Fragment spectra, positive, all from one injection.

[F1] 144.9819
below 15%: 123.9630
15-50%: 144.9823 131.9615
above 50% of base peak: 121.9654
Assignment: Reads as inorganic or metal-containing ion. (p = 0.80). It comes off at 8.5 min.

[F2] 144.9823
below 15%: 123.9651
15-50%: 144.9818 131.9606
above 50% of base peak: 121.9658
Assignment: Reads as inorganic or metal-containing ion. (p = 0.80). It comes off at 8.5 min.

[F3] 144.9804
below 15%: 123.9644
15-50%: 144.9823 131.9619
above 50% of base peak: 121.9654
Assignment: Reads as inorganic or metal-containing ion. (p = 0.80). It comes off at 8.5 min.

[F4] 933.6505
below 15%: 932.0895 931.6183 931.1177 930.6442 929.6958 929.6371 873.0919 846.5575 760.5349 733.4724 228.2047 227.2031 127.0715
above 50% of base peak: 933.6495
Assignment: Tentative composition C48H94NaO15+. Another ion of the same compound would help confirm this. It comes off at 8.6 min.

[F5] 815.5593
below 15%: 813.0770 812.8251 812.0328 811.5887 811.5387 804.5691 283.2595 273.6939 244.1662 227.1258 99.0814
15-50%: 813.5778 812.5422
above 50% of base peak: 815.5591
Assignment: Tentative composition C42H82NNaO10P+. What was isolated is the M+1 isotope of that ion. It comes off at 8.5 min.

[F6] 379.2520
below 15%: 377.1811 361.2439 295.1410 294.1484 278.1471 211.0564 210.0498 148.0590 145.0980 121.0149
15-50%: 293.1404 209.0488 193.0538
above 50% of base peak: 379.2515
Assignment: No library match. Formula: undetermined. It comes off at 8.6 min.

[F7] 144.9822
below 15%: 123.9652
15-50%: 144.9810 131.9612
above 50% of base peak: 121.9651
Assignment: Reads as inorganic or metal-containing ion. (p = 0.80). It comes off at 8.6 min.

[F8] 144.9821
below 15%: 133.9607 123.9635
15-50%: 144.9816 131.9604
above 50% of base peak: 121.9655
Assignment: Reads as inorganic or metal-containing ion. (p = 0.80). It comes off at 8.6 min.
